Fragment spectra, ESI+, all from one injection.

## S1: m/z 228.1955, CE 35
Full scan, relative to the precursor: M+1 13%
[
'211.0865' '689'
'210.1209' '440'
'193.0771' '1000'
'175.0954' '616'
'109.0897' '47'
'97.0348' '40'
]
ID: Best ion formula, uncertain: C13H26NO2+. This scan alone may not settle the call. Some main peaks are unassigned, so the spectrum may be mixed. Elutes at 4211 s.

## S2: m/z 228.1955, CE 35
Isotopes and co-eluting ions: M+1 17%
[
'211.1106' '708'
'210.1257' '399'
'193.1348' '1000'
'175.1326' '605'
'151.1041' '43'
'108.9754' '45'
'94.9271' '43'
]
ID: Best ion formula, uncertain: C13H26NO2+. This scan alone may not settle the call. Some main peaks are unassigned, so the spectrum may be mixed. Elutes at 4232 s.

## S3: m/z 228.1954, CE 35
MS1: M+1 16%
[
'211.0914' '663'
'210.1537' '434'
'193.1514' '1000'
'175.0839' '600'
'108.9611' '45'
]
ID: Best ion formula, uncertain: C13H26NO2+. Some main peaks are unassigned, so the spectrum may be mixed. Elutes at 4258 s.

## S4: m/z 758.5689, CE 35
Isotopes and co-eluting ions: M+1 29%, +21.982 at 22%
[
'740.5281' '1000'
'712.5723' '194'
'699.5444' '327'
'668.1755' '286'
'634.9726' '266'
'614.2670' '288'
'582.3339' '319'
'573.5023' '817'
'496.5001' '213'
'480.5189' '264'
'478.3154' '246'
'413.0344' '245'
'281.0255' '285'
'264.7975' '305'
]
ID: Best ion formula, uncertain: C42H81NO8P+. Elutes at 4269 s.

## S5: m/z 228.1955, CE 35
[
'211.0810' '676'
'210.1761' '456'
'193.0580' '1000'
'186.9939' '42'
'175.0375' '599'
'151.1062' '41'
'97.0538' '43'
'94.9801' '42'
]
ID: Best ion formula, uncertain: C13H26NO2+. Some main peaks are unassigned, so the spectrum may be mixed. Elutes at 4283 s.

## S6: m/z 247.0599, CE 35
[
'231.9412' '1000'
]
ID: Composition C13H11O5+; not identified further. This scan alone may not settle the call. Some main peaks are unassigned, so the spectrum may be mixed. Elutes at 4285 s.

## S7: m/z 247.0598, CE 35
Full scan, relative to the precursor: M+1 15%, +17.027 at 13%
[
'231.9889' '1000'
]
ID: Composition C13H11O5+; not identified further. This scan alone may not settle the call. Some main peaks are unassigned, so the spectrum may be mixed. Elutes at 4287 s.

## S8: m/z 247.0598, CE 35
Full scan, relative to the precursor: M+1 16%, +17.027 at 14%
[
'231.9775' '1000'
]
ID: Composition C13H11O5+; not identified further. This scan alone may not settle the call. Some main peaks are unassigned, so the spectrum may be mixed. Elutes at 4289 s.

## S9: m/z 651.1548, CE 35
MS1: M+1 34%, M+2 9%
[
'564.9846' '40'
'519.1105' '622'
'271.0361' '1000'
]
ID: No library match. Formula candidates: C21H37N2O17P2+, score 0.09. Elutes at 4291 s.

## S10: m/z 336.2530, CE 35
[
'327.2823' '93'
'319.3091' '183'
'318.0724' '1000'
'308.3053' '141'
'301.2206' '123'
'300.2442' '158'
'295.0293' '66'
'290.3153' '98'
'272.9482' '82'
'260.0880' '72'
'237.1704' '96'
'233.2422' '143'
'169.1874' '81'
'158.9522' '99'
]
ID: Best ion formula, uncertain: C20H34NO3+. Some main peaks are unassigned, so the spectrum may be mixed. Elutes at 4344 s.

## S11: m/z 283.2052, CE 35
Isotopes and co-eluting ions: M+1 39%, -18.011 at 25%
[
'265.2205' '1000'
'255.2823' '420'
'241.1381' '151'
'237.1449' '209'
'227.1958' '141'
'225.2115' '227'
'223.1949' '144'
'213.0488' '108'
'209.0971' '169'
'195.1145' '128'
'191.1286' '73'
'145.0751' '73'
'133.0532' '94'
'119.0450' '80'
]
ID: Best ion formula, uncertain: C20H27O+. This scan alone may not settle the call. Some main peaks are unassigned, so the spectrum may be mixed. Elutes at 4346 s.

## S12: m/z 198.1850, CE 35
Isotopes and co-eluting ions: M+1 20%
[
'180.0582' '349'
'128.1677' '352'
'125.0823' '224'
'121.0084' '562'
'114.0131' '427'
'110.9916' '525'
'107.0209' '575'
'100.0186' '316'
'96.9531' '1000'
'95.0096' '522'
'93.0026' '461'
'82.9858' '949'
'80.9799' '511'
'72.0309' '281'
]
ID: Best ion formula, uncertain: C12H24NO+. Some main peaks are unassigned, so the spectrum may be mixed. Elutes at 4347 s.

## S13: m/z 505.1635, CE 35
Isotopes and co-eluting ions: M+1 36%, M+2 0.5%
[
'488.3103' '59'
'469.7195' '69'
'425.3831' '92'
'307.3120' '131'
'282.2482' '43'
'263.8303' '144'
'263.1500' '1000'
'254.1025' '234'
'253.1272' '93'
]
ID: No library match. Formula candidates: C24H29N2O8S+, score 0.23. Elutes at 4406 s.

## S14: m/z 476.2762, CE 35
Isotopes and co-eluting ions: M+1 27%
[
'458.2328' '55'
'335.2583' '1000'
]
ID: Best ion formula, uncertain: C23H43NO7P+. Class: Glycerophospholipids. Estimated probability 0.88. Elutes at 4424 s.
Assigned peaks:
- 335.2583: C21H35O3+

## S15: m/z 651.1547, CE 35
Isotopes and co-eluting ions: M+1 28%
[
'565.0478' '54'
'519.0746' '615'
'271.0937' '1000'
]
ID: Composition C29H31O17+; not identified further. This scan alone may not settle the call. Some main peaks are unassigned, so the spectrum may be mixed. Elutes at 4459 s.

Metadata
Listed for the study as a whole: Petroselinum crispum, blank sample
MS platform: LTQ-FT (Thermo Fisher Scientific)
This injection: cultivar: Paramount; treatment: greenhouse grown, 34S labeled; organism: Petroselinum crispum; tissue: shoot
Data set: LC-MS analysis of parsley
